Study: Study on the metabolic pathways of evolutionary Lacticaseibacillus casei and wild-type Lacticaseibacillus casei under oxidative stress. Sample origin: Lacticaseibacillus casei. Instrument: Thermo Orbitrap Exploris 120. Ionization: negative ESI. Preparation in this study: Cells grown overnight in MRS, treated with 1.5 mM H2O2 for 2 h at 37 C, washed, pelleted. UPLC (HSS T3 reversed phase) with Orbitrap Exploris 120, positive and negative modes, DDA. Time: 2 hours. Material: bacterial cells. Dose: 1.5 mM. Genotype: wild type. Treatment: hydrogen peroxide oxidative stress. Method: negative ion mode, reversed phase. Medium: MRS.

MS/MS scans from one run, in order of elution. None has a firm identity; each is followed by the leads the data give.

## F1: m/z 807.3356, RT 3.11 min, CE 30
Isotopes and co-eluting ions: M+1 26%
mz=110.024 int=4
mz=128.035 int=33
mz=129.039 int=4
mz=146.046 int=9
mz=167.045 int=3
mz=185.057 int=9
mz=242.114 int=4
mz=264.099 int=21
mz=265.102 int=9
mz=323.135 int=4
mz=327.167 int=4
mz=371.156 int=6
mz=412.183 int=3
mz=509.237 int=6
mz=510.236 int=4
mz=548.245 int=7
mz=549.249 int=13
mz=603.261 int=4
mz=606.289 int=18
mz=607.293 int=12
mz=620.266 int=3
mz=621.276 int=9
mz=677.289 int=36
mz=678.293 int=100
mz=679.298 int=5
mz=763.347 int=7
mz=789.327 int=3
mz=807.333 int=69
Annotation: Ion formula probably C34H48N9O14-. What was isolated is the M+1 isotope of that ion.

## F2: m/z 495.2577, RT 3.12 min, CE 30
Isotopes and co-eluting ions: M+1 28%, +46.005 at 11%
mz=55.029 int=5 (C2H3N2-)
mz=88.040 int=6 (C3H6NO2-)
mz=114.020 int=1
mz=114.056 int=4 (C5H8NO2-)
mz=128.035 int=1
mz=153.067 int=4 (C7H9N2O2-)
mz=170.094 int=6 (C7H12N3O2-)
mz=185.093 int=27 (C8H13N2O3-)
mz=198.125 int=2 (C9H16N3O2-)
mz=242.115 int=5 (C10H16N3O4-)
mz=252.135 int=5 (C12H18N3O3-)
mz=269.162 int=8 (C12H21N4O3-)
mz=270.144 int=1
mz=297.194 int=1
mz=326.185 int=1
mz=327.167 int=3 (C14H23N4O5-)
mz=336.204 int=1
mz=341.183 int=1 (C15H25N4O5-)
mz=394.246 int=2 (C19H32N5O4-)
mz=406.209 int=4 (C19H28N5O5- (C3H7NO2 lost))
mz=438.236 int=4 (C20H32N5O6- (C2H3NO lost))
mz=451.269 int=1
mz=477.247 int=1 (C22H33N6O6- (H2O lost))
mz=495.258 int=100 (C22H35N6O7- (precursor))
Annotation: [M-H]- of C22H36N6O7; probably CC(NC(=O)C1CCCN1C(=O)CNC(=O)C(NC(=O)C1CCCN1C(=O)CN)C(C)C)C(=O)O or a near isomer. Likely class: Polypeptides.
Ranked candidates for C22H36N6O7 [M-H]-: CC(NC(=O)C1CCCN1C(=O)CNC(=O)C(NC(=O)C1CCCN1C(=O)CN)C(C)C)C(=O)O, p=0.74; not listed, p=0.26

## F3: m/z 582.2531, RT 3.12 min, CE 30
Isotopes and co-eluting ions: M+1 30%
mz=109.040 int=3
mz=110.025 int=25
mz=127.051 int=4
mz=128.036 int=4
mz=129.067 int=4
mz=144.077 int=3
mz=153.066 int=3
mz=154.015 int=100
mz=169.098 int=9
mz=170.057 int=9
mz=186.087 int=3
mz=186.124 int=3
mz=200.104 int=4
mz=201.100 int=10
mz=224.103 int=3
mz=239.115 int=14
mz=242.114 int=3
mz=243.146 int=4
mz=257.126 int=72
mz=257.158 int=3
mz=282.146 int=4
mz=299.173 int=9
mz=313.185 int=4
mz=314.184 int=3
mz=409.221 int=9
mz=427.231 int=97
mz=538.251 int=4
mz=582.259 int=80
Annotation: By mass alone: 170.057 C6H8N3O3-, 169.098 C8H13N2O2-, 154.015 C6H4NO4-, 110.025 C5H4NO2-.

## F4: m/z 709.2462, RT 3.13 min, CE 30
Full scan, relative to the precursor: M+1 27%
mz=78.959 int=29 (CClO2-)
mz=96.970 int=13 (CH2ClO3-)
mz=128.035 int=38 (C5H6NO3-)
mz=138.056 int=6
mz=181.062 int=6 (C8H9N2O3-)
mz=182.046 int=5
mz=198.089 int=4 (C8H12N3O3-)
mz=199.073 int=25
mz=216.099 int=7 (C8H14N3O4-)
mz=217.083 int=11
mz=225.088 int=5 (C10H13N2O4-)
mz=227.104 int=47 (C10H15N2O4-)
mz=245.115 int=4 (C10H17N2O5-)
mz=324.157 int=5 (C15H22N3O5-)
mz=342.167 int=14 (C15H24N3O6-)
mz=352.163 int=5 (C15H22N5O5-)
mz=365.147 int=6 (C16H21N4O6-)
mz=370.173 int=15 (C15H24N5O6-)
mz=371.157 int=4
mz=400.184 int=12 (C16H26N5O7-)
mz=411.189 int=8 (C18H27N4O7-)
mz=537.268 int=12
mz=567.279 int=7 (C25H39N6O9-)
mz=581.258 int=34
mz=593.258 int=25
mz=611.269 int=100 (C26H39N6O11- (CH3ClO3 lost))
mz=612.271 int=8
mz=709.238 int=11 (C27H42ClN6O14- (precursor))
Annotation: Ion formula probably C27H42ClN6O14-. This ion alone may not settle the call.

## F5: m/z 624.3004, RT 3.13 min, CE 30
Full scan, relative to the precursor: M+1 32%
mz=74.025 int=5 (C2H4NO2-)
mz=100.004 int=1 (C3H2NO3-)
mz=110.025 int=6 (C5H4NO2-)
mz=128.036 int=2 (C5H6NO3-)
mz=129.067 int=1 (C5H9N2O2-)
mz=143.083 int=5 (C6H11N2O2-)
mz=153.067 int=6 (C7H9N2O2-)
mz=169.098 int=5 (C8H13N2O2-)
mz=186.126 int=1
mz=187.073 int=14 (C7H11N2O4-)
mz=187.108 int=1
mz=210.089 int=2 (C9H12N3O3-)
mz=226.961 int=1
mz=227.105 int=1
mz=240.135 int=2 (C11H18N3O3-)
mz=266.115 int=17 (C12H16N3O4-)
mz=282.147 int=4 (C14H16N7-)
mz=284.125 int=7 (C12H18N3O5-)
mz=335.174 int=1
mz=341.148 int=2 (C14H21N4O6-)
mz=410.202 int=1
mz=436.220 int=24
mz=437.224 int=1
mz=454.193 int=12
mz=549.267 int=2 (C25H37N6O8- (C2H5NO2 lost))
mz=580.311 int=1
mz=594.297 int=1
mz=624.300 int=100 (C27H42N7O10- (precursor))
Annotation: Ion C27H42N7O10-, likely [M-H]- of C27H43N7O10; structure open.

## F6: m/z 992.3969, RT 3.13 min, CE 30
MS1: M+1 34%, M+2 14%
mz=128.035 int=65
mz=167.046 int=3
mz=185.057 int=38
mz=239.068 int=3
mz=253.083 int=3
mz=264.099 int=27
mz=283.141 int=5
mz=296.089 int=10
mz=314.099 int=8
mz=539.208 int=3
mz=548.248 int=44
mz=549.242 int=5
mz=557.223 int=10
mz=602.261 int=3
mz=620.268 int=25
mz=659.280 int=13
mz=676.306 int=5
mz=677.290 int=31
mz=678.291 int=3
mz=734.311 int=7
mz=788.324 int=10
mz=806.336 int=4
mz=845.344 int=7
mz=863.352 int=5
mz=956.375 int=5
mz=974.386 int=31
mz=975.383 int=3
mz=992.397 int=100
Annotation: Mass differences fit H2O to 974.386. By mass alone: 128.035 C5H6NO3-.

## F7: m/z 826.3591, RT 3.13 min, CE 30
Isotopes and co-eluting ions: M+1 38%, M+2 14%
mz=127.051 int=5 (C5H7N2O2-)
mz=128.035 int=2
mz=171.078 int=7 (C7H11N2O3-)
mz=184.073 int=20 (C7H10N3O3-)
mz=202.084 int=30 (C7H12N3O4-)
mz=363.168 int=9
mz=377.182 int=5
mz=402.177 int=3
mz=407.158 int=3
mz=424.221 int=12
mz=481.242 int=17
mz=499.231 int=3
mz=504.210 int=5
mz=517.242 int=10 (C24H33N6O7-)
mz=525.268 int=20
mz=561.232 int=100
mz=562.234 int=5
mz=578.257 int=6
mz=579.244 int=4
mz=605.258 int=37
mz=622.284 int=4
mz=623.269 int=3
mz=640.293 int=5
mz=707.301 int=3
mz=764.322 int=23 (C32H46N9O13- (C2H6O2 lost))
mz=808.349 int=31 (C34H50N9O14- (H2O lost))
mz=809.352 int=3
mz=826.367 int=11 (C34H52N9O15- (precursor))
Annotation: Ion formula probably C34H52N9O15-.

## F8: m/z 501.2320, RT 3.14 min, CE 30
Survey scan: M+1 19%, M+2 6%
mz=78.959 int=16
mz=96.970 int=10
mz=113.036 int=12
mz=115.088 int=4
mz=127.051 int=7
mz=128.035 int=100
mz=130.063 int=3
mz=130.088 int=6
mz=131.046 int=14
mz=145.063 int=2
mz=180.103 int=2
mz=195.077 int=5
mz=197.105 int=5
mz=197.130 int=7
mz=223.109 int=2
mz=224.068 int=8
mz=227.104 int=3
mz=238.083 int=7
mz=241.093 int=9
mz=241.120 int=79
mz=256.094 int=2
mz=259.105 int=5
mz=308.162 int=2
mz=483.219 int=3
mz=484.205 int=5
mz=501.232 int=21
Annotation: By mass alone: 130.088 C6H12NO2-, 128.035 C5H6NO3-, 127.051 C5H7N2O2-, 113.036 C4H5N2O2-.
